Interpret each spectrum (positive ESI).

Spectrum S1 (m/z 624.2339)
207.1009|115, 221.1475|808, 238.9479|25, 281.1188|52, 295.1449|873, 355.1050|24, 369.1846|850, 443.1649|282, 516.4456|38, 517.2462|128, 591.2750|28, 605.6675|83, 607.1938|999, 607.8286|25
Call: Reads as siloxane background ion. A better scan would help confirm this. Confidence 0.93. Retention 3758 s.

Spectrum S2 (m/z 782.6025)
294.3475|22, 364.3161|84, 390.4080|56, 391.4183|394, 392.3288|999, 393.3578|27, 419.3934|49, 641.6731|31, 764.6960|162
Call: Best ion formula, uncertain: C45H85NO7P+. Confidence 0.72. Retention 3762 s.
Peaks:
- m/z 392.3288 C21H47NO3P+
- m/z 390.4080 C27H52N+

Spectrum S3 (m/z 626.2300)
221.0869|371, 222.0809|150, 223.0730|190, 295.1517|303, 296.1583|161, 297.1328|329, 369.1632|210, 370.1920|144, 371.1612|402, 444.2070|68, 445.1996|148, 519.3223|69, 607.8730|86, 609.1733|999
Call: Reads as siloxane background ion. A better scan would help confirm this. Confidence 0.93. Retention 3763 s.

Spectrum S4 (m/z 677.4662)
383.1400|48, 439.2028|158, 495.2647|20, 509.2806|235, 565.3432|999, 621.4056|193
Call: Best ion formula, uncertain: C43H66O4P+. Confidence 0.52. Retention 3764 s.
Peaks:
- m/z 621.4056 C39H58O4P+ (C4H8 lost)
- m/z 565.3432 C35H50O4P+
- m/z 509.2806 C31H42O4P+
- m/z 439.2028 C26H32O4P+
- m/z 383.1400 C22H24O4P+

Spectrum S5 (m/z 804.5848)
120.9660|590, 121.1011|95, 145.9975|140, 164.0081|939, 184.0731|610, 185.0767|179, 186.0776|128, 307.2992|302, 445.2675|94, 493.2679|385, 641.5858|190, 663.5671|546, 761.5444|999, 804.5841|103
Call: Best ion formula, uncertain: C45H84NNaO7P+. Likely class: Glycerophospholipids. Confidence 0.74. Retention 3772 s.
Peaks:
- m/z 804.5841 C45H84NNaO7P+ precursor
- m/z 761.5444 C43H79NaO7P+ (C2H5N lost)
- m/z 663.5671 C43H76NaO3+
- m/z 493.2679 C25H43NaO6P+
- m/z 445.2675 C21H43NaO6P+
- m/z 307.2992 C21H39O+
- m/z 164.0081 C2H8NNaO4P+
- m/z 145.9975 C2H6NNaO3P+
- m/z 121.1011 C9H13+

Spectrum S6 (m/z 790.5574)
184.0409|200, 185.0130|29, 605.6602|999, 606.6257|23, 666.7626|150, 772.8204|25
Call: The ion is C42H81NO10P+. A better scan would help confirm this. Much of the strong signal is not assigned to this ion. Retention 3778 s.

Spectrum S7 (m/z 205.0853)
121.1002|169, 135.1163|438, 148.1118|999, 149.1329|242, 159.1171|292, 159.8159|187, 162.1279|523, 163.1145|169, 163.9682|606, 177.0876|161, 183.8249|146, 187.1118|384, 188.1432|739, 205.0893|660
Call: Best ion formula, uncertain: C12H13O3+. A better scan would help confirm this. Retention 3782 s.

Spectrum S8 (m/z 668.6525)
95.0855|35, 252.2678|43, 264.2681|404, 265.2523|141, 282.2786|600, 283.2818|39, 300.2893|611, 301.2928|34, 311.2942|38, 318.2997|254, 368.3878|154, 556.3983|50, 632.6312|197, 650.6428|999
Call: Probably Cer 42:0;O3, C42H85NO4, as [M+H]+. Confidence 0.73. Retention 3799 s.
Peaks:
- m/z 650.6428 C42H84NO3+ (H2O lost)
- m/z 632.6312 C42H82NO2+ (2 H2O lost)
- m/z 368.3878 C24H50NO+
- m/z 318.2997 C18H40NO3+
- m/z 300.2893 C18H38NO2+
- m/z 282.2786 C18H36NO+
- m/z 265.2523 C18H33O+
- m/z 264.2681 C18H34N+
- m/z 252.2678 C17H34N+

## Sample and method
Species: Homo sapiens
Mass spectrometer: LTQ Orbitrap Velos
Study design: Primary human airway epithelial cells were infected with icMERS-CoV or mock-infected and collected over a time course (0 to 48 h) for lipidomics. The design allows comparison of infected versus mock cells at matched time points.
Extract: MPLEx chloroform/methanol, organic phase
Treatment: icMERS-CoV infection
Time: 0 h
Method: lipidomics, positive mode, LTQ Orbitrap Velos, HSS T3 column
Material: primary human airway epithelial cells
Project: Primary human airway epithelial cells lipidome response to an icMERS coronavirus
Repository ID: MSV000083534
